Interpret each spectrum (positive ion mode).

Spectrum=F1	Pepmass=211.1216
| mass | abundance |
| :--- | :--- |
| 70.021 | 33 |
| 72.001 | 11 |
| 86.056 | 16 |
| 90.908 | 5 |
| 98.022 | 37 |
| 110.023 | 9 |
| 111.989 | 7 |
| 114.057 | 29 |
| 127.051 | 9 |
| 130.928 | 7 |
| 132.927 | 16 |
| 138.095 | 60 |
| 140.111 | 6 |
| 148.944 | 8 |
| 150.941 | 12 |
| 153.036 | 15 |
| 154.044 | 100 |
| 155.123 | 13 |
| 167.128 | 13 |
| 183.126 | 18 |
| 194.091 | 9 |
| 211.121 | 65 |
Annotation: Mass differences fit CO to 183.126. No confident formula. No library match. It comes off at 0.0 min.

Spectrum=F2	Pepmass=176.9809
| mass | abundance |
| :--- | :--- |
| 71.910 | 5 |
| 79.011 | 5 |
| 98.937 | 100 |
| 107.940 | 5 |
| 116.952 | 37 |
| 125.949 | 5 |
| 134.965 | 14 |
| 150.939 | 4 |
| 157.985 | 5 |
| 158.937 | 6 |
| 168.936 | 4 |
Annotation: Reads as inorganic or metal-containing ion. It comes off at 0.1 min.

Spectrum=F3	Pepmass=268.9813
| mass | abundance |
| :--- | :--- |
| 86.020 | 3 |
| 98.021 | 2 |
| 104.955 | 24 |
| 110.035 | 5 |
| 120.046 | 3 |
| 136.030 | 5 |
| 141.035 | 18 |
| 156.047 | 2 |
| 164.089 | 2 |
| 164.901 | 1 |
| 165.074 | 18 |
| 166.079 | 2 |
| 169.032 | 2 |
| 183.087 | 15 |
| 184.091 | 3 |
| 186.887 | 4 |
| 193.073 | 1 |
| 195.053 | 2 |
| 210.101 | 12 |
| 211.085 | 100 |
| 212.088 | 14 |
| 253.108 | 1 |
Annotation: Reads as inorganic or metal-containing ion. This scan alone may not settle the call. It comes off at 0.2 min.

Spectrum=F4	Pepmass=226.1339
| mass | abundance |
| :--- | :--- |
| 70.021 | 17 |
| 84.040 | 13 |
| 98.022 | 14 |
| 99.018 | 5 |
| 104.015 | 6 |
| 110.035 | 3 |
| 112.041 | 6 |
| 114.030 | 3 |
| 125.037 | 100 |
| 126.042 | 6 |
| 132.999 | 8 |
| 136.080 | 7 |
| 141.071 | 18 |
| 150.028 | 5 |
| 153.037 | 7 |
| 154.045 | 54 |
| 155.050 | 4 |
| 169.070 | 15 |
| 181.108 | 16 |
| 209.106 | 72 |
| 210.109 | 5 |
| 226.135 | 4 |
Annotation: Tentative composition C14H16N3+. This scan alone may not settle the call. It comes off at 0.3 min.

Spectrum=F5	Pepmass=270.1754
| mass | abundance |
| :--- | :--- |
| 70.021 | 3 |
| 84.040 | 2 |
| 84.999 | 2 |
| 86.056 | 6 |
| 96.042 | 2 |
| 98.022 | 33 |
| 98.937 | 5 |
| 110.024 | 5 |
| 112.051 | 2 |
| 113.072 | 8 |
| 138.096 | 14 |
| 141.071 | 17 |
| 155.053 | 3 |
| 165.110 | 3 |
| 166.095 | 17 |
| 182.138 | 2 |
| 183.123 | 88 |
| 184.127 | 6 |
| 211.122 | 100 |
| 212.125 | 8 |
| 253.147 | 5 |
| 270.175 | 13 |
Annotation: No confident formula. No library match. It comes off at 0.8 min.

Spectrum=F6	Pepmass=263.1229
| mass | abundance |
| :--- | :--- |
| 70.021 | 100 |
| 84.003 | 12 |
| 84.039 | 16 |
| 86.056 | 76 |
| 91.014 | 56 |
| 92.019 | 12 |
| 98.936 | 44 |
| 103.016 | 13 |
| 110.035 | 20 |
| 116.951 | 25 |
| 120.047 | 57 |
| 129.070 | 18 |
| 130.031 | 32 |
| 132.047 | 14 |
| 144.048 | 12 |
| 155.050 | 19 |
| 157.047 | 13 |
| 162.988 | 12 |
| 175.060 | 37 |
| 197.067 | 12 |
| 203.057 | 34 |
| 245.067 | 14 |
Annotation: Small ions: 129.070 C10H9+, 110.035 C4H4N3O+. No confident formula. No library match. It comes off at 0.9 min.

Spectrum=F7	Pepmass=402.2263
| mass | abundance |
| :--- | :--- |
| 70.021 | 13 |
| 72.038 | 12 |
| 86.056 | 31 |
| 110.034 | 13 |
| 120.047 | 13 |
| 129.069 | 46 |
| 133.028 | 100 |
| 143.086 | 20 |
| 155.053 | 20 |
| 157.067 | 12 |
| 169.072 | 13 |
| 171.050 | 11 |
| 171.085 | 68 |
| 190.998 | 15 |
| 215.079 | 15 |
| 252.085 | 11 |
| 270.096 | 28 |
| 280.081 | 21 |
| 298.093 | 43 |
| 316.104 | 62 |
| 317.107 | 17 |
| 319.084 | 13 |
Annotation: Small ions: 143.086 C11H11+, 110.034 C4H4N3O+. No confident formula. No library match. It comes off at 1.1 min.

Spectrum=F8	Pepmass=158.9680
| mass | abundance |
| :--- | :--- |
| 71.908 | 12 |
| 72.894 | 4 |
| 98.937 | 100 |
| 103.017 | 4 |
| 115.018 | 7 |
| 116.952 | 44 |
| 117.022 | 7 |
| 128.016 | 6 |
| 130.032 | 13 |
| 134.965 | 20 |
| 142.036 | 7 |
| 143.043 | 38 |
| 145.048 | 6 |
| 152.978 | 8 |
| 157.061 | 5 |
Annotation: Reads as inorganic or metal-containing ion. It comes off at 1.5 min.

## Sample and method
Source: Paenibacillus
MS platform: impact HD
Study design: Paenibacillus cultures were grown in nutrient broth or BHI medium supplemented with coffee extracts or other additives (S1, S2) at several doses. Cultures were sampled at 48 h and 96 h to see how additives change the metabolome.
Medium: BHI
Time: 96 h
Material: bacterial culture extract
Project: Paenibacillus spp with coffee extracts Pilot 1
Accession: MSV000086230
